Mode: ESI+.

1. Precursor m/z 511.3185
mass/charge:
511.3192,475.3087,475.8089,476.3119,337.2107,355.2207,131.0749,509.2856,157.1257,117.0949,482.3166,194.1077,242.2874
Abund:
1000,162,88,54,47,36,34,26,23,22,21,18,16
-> Tentative composition C26H49NaO6P+. Another ion of the same compound would help confirm this. RT = 6.8 min

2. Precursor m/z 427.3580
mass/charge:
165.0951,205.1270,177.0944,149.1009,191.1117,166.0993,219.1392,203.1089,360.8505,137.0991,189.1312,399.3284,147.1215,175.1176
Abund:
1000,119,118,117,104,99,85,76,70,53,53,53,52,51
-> Tentative composition C29H47O2+. A better scan would help confirm this. Much of the strong signal is not assigned to this ion. RT = 8.3 min

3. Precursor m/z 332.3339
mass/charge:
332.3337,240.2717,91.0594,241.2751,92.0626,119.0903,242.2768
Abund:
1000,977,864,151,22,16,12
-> Composition C23H42N+; not identified further. A better scan would help confirm this. RT = 7.0 min

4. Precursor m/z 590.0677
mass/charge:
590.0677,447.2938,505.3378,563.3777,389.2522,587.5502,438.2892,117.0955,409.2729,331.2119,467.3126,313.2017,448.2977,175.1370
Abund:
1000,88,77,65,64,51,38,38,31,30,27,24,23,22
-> Likely inorganic or metal-containing ion. A better scan would help confirm this. (p = 0.78). RT = 10.1 min

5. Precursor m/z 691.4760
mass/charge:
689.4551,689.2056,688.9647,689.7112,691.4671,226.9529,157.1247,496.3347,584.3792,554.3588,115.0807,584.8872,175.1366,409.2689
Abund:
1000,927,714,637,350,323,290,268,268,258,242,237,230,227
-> No confident formula. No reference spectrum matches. RT = 11.8 min

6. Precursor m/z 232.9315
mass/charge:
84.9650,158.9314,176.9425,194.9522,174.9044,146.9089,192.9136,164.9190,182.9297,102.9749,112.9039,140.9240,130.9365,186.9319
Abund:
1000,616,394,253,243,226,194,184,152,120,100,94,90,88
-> Likely inorganic or metal-containing ion. (p = 0.80). RT = 12.5 min

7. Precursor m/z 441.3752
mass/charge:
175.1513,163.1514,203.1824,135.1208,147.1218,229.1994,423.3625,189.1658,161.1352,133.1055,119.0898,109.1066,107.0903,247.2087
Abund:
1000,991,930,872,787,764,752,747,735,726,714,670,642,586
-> Composition C30H49O2+; not identified further. A better scan would help confirm this. Much of the strong signal is not assigned to this ion. RT = 7.6 min

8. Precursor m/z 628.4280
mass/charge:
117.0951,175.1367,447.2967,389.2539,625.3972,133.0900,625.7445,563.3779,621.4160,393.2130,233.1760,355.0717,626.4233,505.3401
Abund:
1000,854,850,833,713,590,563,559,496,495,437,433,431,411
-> Likely siloxane background ion. A better scan would help confirm this. (p = 0.93). RT = 9.0 min

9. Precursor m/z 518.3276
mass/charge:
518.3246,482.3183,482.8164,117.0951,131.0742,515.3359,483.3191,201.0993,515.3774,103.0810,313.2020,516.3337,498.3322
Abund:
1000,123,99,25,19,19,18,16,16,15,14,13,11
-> Tentative composition C26H49NO7P+. A better scan would help confirm this. RT = 7.1 min

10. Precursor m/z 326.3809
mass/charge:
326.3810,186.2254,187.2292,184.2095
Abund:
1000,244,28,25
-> Composition C22H48N+; not identified further. A better scan would help confirm this. RT = 7.4 min

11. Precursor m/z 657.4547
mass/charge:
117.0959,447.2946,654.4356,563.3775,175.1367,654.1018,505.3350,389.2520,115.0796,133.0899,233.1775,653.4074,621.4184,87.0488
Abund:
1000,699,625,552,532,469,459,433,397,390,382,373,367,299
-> Tentative composition C34H66NaO10+. The call may need more than this one scan. Much of the strong signal is not assigned to this ion. RT = 9.5 min

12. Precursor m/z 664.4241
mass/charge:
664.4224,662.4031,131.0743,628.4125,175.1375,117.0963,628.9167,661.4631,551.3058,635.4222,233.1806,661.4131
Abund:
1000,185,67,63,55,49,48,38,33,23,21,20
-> Ranked ion formulas (unconfirmed): C33H63NO10P+ 0.13. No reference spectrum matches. RT = 7.5 min

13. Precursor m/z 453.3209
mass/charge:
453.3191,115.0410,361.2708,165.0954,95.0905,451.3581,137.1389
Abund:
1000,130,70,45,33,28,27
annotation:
precursor,C5H7O3+,C21H38NaO3+ loss of C3H8O3,-,-,-,-
-> C24H46NaO6+; most likely C24H46O6 as [M+Na]+. No structure assigned. A better scan would help confirm this. (p = 0.88). RT = 6.9 min

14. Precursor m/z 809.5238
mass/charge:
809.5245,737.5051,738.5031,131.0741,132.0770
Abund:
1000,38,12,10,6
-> C39H78NaO15+; most likely C39H78O15 as [M+Na]+. No structure assigned. Another ion of the same compound would help confirm this. (p = 0.70). RT = 6.6 min

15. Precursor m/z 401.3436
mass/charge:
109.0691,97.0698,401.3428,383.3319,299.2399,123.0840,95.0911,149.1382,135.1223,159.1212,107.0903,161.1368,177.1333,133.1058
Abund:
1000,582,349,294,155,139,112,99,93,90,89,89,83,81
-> C27H45O2+; most likely C27H44O2 as [M+H]+. No structure assigned. Much of the strong signal is not assigned to this ion. RT = 8.1 min

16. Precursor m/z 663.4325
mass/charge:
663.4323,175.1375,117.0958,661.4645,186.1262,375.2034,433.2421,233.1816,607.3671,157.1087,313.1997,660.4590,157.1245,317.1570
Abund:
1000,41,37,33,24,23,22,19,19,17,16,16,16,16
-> Precursor loses C4H8 to 607.3671. No confident formula. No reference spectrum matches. RT = 8.2 min

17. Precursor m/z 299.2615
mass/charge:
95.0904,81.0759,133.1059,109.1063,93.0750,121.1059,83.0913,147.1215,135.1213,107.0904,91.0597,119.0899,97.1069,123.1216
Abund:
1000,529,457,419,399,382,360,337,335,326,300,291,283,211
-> Tentative composition C18H35O3+. A better scan would help confirm this. Much of the strong signal is not assigned to this ion. RT = 6.7 min

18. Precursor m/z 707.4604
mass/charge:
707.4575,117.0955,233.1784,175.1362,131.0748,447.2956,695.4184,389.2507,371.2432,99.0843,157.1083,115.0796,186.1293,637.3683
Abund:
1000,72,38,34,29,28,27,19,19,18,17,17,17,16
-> Tentative composition C34H68NaO13+. A better scan would help confirm this. RT = 8.1 min

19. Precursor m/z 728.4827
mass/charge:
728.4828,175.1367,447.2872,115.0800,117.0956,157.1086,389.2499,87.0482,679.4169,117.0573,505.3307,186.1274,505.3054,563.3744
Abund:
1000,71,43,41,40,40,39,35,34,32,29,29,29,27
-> No confident formula. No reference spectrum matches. RT = 8.8 min

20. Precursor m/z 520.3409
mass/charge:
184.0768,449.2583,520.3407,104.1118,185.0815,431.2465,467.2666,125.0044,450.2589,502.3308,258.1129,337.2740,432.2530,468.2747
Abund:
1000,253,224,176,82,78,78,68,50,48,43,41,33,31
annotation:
C12H10NO+,-,precursor,-,-,-,-,-,-,C26H49NO6P+ loss of H2O,-,C21H37O3+,-,-
-> C26H51NO7P+; most likely C26H50NO7P as [M+H]+. No structure assigned. Likely class: Glycerophospholipids. (p = 0.94). RT = 6.4 min

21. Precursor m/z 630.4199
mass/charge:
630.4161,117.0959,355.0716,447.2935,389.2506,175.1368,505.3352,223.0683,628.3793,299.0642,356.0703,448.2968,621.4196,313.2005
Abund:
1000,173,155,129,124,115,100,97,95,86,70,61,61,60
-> Likely siloxane background ion. A better scan would help confirm this. (p = 0.93). RT = 9.0 min

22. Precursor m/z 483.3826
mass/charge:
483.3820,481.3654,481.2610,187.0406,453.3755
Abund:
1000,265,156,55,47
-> Tentative composition C30H52NaO3+. RT = 8.1 min

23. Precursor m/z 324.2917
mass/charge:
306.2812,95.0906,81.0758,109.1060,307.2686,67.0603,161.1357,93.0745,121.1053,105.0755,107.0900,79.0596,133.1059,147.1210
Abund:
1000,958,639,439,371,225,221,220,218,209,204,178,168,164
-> Precursor loses H2O to 306.2812. No confident formula. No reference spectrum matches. RT = 7.2 min

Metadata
Organism: Mus musculus
Acquired on: impact
Study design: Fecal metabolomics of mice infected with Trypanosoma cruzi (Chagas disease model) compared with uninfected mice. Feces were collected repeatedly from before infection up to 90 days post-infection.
Time: day 10 post-infection
Method: LC-MS C18 positive ESI, maXis Impact
Health: Chagas disease (infected)
Infection phase: post
Material: feces
Treatment: Trypanosoma cruzi infection (CL+Luc)
Latitude and longitude as deposited: 32.84 N, 117.26 W
Extract: 50% methanol
